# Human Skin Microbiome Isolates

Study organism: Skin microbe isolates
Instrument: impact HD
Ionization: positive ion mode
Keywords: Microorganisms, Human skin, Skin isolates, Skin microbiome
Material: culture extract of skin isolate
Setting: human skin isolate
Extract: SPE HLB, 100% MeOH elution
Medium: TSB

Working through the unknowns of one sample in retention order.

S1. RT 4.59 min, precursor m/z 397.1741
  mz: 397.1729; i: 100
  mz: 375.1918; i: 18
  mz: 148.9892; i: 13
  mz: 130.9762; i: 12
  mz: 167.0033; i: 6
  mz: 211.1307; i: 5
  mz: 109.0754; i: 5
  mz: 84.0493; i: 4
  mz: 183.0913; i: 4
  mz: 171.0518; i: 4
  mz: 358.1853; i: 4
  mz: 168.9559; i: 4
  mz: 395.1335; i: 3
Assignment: Tentative composition C20H26N2NaO5+. A better scan would help confirm this.

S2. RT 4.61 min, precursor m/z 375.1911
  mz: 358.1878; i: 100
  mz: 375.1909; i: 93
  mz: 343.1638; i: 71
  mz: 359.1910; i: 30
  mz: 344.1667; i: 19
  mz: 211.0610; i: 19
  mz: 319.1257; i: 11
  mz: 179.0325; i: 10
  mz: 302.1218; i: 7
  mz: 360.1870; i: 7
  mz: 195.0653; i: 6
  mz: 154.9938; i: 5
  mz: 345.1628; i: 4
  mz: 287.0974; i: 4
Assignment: Tentative composition C20H27N2O5+. Another ion of the same compound would help confirm this.

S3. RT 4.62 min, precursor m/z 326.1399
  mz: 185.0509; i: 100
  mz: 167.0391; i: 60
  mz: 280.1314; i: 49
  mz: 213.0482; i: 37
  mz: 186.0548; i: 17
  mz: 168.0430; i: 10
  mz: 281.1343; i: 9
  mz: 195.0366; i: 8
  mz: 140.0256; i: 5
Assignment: Tentative composition C19H20NO4+. Much of the strong signal is not assigned to this ion.

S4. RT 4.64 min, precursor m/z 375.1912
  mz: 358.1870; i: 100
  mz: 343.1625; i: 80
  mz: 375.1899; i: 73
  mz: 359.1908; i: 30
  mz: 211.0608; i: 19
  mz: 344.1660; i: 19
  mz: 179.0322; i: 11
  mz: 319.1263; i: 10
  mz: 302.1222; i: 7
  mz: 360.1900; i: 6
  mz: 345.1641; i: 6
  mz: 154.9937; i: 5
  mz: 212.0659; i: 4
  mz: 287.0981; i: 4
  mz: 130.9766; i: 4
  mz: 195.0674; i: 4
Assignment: Tentative composition C20H27N2O5+. Another ion of the same compound would help confirm this.

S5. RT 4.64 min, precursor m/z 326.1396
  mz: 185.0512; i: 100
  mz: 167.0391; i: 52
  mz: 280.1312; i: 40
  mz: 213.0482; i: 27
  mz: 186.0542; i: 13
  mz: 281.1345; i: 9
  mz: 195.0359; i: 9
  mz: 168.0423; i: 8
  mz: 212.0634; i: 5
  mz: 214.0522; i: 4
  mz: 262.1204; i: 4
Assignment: Tentative composition C19H20NO4+. Much of the strong signal is not assigned to this ion.

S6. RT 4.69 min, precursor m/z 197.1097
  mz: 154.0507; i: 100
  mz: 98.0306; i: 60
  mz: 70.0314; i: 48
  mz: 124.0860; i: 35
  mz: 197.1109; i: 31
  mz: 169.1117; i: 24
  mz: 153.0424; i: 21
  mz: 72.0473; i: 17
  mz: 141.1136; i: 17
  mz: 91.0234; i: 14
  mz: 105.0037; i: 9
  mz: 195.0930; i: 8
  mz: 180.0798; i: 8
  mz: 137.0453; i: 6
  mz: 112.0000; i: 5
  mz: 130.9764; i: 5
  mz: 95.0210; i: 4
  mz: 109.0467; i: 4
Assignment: No formula scored well. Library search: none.

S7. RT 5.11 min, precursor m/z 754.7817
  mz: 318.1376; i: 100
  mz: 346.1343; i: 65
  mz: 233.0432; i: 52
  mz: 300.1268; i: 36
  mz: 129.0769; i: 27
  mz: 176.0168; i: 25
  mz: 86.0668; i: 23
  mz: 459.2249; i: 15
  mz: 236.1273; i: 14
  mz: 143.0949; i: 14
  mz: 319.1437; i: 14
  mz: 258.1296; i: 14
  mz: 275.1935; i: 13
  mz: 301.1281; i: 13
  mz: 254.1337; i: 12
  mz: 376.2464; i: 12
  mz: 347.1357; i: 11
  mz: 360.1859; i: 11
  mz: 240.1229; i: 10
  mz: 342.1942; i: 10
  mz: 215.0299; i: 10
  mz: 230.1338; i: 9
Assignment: No formula scored well. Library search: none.

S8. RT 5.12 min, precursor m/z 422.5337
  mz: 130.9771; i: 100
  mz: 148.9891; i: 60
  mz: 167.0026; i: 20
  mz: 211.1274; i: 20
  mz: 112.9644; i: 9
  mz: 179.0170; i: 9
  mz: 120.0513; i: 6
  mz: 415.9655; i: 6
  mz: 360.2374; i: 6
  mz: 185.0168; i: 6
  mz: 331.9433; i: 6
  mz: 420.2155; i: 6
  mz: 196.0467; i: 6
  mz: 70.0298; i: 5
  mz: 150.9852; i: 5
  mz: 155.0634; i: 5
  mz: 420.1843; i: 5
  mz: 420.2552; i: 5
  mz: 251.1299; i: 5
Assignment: Likely inorganic or metal-containing ion. Confidence 0.80.

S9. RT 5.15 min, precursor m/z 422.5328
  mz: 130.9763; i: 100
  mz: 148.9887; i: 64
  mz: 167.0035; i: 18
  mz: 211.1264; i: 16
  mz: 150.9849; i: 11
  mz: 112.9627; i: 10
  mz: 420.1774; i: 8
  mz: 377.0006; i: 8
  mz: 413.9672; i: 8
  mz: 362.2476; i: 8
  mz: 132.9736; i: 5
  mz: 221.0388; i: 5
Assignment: Likely inorganic or metal-containing ion. Confidence 0.80.

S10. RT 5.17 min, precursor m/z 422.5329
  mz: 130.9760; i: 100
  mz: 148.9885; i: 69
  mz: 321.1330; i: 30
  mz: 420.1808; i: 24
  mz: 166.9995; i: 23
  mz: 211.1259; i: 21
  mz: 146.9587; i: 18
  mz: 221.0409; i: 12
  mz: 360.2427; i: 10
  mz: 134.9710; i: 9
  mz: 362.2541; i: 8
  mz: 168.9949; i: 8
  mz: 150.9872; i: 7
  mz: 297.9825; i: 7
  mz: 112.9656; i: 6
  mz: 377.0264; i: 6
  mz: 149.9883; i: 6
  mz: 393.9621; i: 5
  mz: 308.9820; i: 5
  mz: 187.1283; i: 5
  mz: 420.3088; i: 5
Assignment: Likely inorganic or metal-containing ion. A better scan would help confirm this. Confidence 0.78.

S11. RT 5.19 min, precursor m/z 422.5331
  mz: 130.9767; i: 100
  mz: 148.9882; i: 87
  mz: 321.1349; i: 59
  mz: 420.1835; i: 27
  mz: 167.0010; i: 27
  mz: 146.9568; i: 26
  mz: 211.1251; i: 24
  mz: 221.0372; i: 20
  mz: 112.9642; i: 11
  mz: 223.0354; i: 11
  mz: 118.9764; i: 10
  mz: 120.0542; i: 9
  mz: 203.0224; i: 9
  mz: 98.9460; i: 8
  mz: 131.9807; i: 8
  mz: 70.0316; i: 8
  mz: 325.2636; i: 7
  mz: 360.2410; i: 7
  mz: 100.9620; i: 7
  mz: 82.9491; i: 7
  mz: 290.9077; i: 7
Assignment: Likely inorganic or metal-containing ion. A better scan would help confirm this. Confidence 0.78.

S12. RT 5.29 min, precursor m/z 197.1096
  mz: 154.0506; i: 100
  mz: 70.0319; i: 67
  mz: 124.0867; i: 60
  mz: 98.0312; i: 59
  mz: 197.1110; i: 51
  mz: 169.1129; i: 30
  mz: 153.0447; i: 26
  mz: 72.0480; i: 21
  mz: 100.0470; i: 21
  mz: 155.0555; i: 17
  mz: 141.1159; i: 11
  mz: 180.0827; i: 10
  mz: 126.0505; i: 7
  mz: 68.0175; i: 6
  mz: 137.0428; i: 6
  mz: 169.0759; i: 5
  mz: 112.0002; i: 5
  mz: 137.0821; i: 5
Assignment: Mass differences fit NH3 to 180.0827. No formula scored well. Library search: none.

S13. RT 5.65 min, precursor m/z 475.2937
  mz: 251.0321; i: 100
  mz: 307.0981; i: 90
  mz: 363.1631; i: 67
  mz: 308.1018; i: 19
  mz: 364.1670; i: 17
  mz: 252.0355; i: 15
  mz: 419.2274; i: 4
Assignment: Tentative composition C26H35N8O+. Another ion of the same compound would help confirm this. Much of the strong signal is not assigned to this ion.

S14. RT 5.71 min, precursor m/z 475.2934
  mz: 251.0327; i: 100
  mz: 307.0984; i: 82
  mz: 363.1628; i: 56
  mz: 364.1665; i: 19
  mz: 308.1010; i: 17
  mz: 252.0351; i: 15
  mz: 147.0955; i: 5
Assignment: Tentative composition C26H35N8O+. Another ion of the same compound would help confirm this. Much of the strong signal is not assigned to this ion.

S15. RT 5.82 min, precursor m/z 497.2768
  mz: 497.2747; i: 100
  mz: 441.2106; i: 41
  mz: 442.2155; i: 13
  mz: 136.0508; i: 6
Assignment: Tentative composition C27H37N4O5+. A better scan would help confirm this.

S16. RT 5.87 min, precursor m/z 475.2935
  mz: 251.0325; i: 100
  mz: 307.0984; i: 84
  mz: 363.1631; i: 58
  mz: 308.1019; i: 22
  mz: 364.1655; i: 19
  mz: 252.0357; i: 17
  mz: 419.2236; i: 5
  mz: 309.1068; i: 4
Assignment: Tentative composition C26H35N8O+. Another ion of the same compound would help confirm this. Much of the strong signal is not assigned to this ion.

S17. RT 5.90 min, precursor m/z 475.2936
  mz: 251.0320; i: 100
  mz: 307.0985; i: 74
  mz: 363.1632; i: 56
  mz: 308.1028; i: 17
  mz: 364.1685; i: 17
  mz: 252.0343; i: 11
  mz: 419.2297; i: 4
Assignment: Tentative composition C26H35N8O+. Another ion of the same compound would help confirm this. Much of the strong signal is not assigned to this ion.

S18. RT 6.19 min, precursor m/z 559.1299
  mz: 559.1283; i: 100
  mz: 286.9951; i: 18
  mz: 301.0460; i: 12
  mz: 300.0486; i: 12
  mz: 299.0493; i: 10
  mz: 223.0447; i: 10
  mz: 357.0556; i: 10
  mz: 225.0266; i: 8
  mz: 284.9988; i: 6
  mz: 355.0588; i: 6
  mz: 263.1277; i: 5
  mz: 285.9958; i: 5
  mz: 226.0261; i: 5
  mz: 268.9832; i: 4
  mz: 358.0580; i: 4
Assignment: Tentative composition C26H25ClN6NaO3S+. A better scan would help confirm this. Confidence 0.69.
Possible structures for C26H25ClN6O3S [M+Na]+ (probability): N#CCCN(C1CCCC1)S(=O)(=O)c1ccc(Nc2ncc3c(n2)-c2ccc(Cl)cc2NC(=O)C3)cc1 (0.08); [C-]#[N+]CCN(C1CCCC1)S(=O)(=O)c1ccc(Nc2ncc3c(n2)-c2ccc(Cl)cc2NC(=O)C3)cc1 (0.03); other (0.89)

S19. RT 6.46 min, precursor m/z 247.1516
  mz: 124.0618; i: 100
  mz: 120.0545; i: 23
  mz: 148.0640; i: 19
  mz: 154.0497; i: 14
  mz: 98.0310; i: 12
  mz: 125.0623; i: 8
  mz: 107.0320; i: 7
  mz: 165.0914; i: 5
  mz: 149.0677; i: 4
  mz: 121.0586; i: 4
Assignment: No formula scored well. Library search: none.

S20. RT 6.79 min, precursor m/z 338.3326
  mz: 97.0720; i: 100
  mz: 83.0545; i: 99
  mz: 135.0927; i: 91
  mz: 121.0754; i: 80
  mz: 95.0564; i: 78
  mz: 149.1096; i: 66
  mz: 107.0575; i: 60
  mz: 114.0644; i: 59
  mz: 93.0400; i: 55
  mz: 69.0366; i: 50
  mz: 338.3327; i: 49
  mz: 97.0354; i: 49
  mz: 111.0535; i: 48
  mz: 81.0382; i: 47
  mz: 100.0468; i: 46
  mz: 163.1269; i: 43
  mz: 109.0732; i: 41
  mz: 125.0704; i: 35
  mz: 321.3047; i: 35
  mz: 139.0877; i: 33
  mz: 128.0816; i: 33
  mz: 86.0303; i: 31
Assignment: Mass differences fit NH3 to 321.3047. By mass alone: 128.0816 C5H10N3O+. No formula scored well. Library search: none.

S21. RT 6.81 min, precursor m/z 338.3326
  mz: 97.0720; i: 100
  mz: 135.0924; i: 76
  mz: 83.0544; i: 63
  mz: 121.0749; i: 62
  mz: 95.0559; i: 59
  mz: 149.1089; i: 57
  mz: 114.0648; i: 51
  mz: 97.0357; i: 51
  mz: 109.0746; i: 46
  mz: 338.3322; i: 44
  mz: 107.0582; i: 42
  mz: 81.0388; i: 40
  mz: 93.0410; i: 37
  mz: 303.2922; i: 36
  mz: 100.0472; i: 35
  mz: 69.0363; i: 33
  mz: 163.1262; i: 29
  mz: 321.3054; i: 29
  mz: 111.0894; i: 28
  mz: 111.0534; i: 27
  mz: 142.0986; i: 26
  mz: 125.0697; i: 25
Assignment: Mass differences fit NH3 to 321.3054. No formula scored well. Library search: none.

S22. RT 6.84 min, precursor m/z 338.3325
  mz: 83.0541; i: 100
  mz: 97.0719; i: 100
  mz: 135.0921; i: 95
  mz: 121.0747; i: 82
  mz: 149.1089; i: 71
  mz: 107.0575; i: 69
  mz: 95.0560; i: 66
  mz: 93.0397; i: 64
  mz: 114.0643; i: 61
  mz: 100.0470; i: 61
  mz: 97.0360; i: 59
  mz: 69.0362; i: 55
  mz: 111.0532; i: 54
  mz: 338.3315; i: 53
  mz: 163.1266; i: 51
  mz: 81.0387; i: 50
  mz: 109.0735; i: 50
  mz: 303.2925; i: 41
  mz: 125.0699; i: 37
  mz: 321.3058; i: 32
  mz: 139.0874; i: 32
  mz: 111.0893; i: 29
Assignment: Mass differences fit NH3 to 321.3058. By mass alone: 135.0921 C8H11N2+. No formula scored well. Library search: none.
